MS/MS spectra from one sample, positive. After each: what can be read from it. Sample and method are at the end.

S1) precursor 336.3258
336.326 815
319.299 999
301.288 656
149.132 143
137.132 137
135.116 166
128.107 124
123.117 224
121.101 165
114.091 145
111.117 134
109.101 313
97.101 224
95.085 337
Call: Tentatively the lipid FA 22:2 amide (C22H41NO, [M+H]+). tR 1543 s.
Annotated peaks: 95.085: C7H11+ | 97.101: C7H13+ | 109.101: C8H13+ | 111.117: C8H15+ | 114.091: C6H12NO+ | 121.101: C9H13+ | 123.117: C9H15+ | 128.107: C7H14NO+ | 135.116: C10H15+ | 137.132: C10H17+ | 149.132: C11H17+ | 301.288: C22H37+ loss of H2O + NH3 | 319.299: C22H39O+ loss of NH3 | 336.326: C22H42NO+ (precursor)

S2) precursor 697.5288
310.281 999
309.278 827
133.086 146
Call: Tentative composition C36H74NO11+. The selected precursor is its M+1 isotope peak. tR 1551 s.

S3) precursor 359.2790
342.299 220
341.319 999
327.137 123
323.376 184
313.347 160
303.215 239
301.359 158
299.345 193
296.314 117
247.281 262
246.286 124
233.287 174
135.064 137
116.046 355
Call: Tentative composition C20H39O5+. This ion alone may not settle the call. tR 1557 s.

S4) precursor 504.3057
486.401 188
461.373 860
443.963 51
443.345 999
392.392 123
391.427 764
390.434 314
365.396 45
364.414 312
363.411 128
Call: Ion formula C23H48NNaO7P+; adduct and structure open. A better scan would help confirm this. Much of the strong signal is not assigned to this ion. tR 1559 s.

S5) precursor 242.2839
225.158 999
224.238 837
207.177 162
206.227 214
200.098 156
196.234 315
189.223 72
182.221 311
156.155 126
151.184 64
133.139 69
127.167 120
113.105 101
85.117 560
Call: Ion formula C16H36N+; adduct and structure open. tR 1578 s.

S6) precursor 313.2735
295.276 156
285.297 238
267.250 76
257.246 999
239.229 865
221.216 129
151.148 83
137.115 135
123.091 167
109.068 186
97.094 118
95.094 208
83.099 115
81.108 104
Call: Tentative composition C19H37O3+. tR 1583 s.

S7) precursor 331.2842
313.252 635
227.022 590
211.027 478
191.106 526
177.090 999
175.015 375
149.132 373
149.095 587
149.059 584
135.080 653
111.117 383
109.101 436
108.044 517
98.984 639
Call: Tentative composition C19H39O4+. tR 1585 s.

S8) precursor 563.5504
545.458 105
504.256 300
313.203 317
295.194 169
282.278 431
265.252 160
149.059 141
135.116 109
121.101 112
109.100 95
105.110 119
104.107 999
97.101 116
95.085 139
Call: Tentative composition C36H71N2O2+. A better scan would help confirm this. tR 1586 s.
Annotated peaks: 95.085: C7H11+ | 97.101: C7H13+ | 104.107: C5H14NO+ | 109.100: C8H13+ | 121.101: C9H13+ | 135.116: C10H15+ | 149.059: C9H9O2+ | 265.252: C18H33O+ | 282.278: C18H36NO+

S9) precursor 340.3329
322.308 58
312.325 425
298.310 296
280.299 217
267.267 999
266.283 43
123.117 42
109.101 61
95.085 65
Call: Tentative formulas, best first: C20H42N3O+ (score 0.18, explains 95%). By mass alone: 109.101 C8H13+, 95.085 C7H11+. tR 1589 s.

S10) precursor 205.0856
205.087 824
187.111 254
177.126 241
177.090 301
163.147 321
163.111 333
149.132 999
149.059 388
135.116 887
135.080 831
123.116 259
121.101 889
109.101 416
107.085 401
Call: Ion formula C12H13O3+; adduct and structure open. tR 1591 s.

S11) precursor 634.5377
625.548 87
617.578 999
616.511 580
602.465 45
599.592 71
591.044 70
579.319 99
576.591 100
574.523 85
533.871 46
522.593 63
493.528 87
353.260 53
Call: Tentative composition C39H72NO5+. A better scan would help confirm this. tR 1593 s.

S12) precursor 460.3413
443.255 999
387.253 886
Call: Tentative composition C28H46NO4+. A better scan would help confirm this. Much of the strong signal is not assigned to this ion. tR 1598 s.

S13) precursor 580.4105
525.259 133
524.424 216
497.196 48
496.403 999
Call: Tentative formulas, best first: C33H59NO5P+ (score 0.10, explains 71%). tR 1619 s.

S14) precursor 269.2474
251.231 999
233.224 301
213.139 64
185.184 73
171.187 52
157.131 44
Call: Tentative composition C17H33O2+. Much of the strong signal is not assigned to this ion. tR 1621 s.

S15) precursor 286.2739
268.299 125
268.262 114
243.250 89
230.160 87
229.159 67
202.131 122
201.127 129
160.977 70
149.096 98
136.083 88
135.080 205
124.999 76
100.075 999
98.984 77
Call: Likely formula C17H35NO2 ([M+H]+, ion C17H36NO2+). tR 1630 s.
Annotated peaks: 100.075: C5H10NO+ | 268.262: C17H34NO+ loss of H2O

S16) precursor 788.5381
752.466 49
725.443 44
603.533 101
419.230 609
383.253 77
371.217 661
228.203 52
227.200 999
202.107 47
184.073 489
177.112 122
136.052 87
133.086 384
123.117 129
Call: Likely the lipid PS 36:2 (C42H78NO10P, [M+H]+). tR 1639 s.
Annotated peaks: 123.117: C9H15+ | 184.073: C5H15NO4P+ | 202.107: C9H16NO4+ | 227.200: C14H27O2+ | 371.217: C16H36O7P+ | 383.253: C18H40O6P+ | 603.533: C39H71O4+

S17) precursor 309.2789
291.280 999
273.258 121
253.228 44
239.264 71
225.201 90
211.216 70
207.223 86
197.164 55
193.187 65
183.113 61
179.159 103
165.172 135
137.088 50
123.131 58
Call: Ion formula C20H37O2+; adduct and structure open. A better scan would help confirm this. Much of the strong signal is not assigned to this ion. tR 1645 s.

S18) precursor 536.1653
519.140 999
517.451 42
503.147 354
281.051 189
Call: Reads as siloxane background ion. A better scan would help confirm this. tR 1649 s.

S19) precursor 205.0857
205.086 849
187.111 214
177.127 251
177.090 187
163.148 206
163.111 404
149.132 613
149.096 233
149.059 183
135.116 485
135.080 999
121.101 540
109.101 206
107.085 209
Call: Ion formula C12H13O3+; adduct and structure open. tR 1650 s.

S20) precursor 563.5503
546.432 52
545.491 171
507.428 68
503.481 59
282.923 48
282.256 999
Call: Tentative composition C36H71N2O2+. A better scan would help confirm this. tR 1656 s.
Annotated peaks: 503.481: C34H63O2+ loss of C2H8N2

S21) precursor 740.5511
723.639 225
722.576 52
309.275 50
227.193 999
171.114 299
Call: Tentative composition C38H78NO12+. A better scan would help confirm this. Much of the strong signal is not assigned to this ion. tR 1663 s.

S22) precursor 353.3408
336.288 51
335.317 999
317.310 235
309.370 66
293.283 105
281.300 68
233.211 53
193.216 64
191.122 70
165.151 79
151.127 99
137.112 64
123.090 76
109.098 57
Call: Ion formula C23H45O2+; adduct and structure open. A better scan would help confirm this. Much of the strong signal is not assigned to this ion. tR 1672 s.

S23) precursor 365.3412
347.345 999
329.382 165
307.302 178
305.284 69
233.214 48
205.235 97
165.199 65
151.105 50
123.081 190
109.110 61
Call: Ion formula C24H45O2+; adduct and structure open. A better scan would help confirm this. Much of the strong signal is not assigned to this ion. tR 1675 s.

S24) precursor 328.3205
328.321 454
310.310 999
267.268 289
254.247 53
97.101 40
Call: [M+H]+ of C20H41NO2; a weak lead is NAE 18:0, CCCCCCCCCCCCCCCCCC(=O)NCCO or something close to it. tR 1676 s.
Annotated peaks: 97.101: C7H13+ | 254.247: C16H32NO+ loss of C4H10O | 267.268: C18H35O+ loss of C2H7NO | 310.310: C20H40NO+ loss of H2O | 328.321: C20H42NO2+ (precursor)
Chance of each structure for C20H41NO2 [M+H]+: 0.18 NAE 18:0, CCCCCCCCCCCCCCCCCC(=O)NCCO | 0.07 N-(hydroxymethyl)-N-methyloctadecanamide, CCCCCCCCCCCCCCCCCC(=O)N(C)CO | 0.75 none of these

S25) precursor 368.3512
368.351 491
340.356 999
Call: Tentative composition C23H46NO2+. tR 1677 s.
Annotated peaks: 340.356: C22H46NO+ loss of CO | 368.351: C23H46NO2+ (precursor)

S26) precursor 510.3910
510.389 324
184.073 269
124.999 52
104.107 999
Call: Likely the lipid LPC O-18:0 (C26H56NO6P, [M+H]+). tR 1683 s.
Annotated peaks: 104.107: C5H14NO+ | 124.999: C2H6O4P+ | 184.073: C5H15NO4P+ | 510.389: C26H57NO6P+ (precursor)

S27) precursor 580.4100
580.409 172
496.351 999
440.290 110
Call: Tentative composition C35H54N3O4+. tR 1686 s.
Annotated peaks: 440.290: C26H38N3O3+ | 496.351: C30H46N3O3+ loss of C5H8O | 580.409: C35H54N3O4+ (precursor)

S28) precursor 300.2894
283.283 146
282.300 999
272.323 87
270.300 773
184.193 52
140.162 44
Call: Ion formula C18H38NO2+; adduct and structure open. tR 1688 s.

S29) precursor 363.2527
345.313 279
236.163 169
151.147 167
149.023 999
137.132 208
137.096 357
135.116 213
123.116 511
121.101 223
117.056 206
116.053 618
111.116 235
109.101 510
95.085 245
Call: Likely Diheptyl phthalate, CCCCCCCOC(=O)c1ccccc1C(=O)OCCCCCCC or a close isomer (C22H34O4, [M+H]+). tR 1688 s.
Annotated peaks: 95.085: C7H11+ | 109.101: C8H13+ | 111.116: C8H15+ | 121.101: C9H13+ | 123.116: C9H15+ | 135.116: C10H15+ | 137.096: C9H13O+ | 137.132: C10H17+ | 149.023: C8H5O3+ | 151.147: C11H19+
Chance of each structure for C22H34O4 [M+H]+: 0.32 Diheptyl phthalate, CCCCCCCOC(=O)c1ccccc1C(=O)OCCCCCCC | 0.68 none of these

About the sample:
Source: Homo sapiens
Instrument: LTQ Orbitrap Velos
Treatment: icMERS-CoV infection
Method: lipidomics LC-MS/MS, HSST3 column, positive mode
Time: 36 h
Material: primary lung fibroblasts
Title: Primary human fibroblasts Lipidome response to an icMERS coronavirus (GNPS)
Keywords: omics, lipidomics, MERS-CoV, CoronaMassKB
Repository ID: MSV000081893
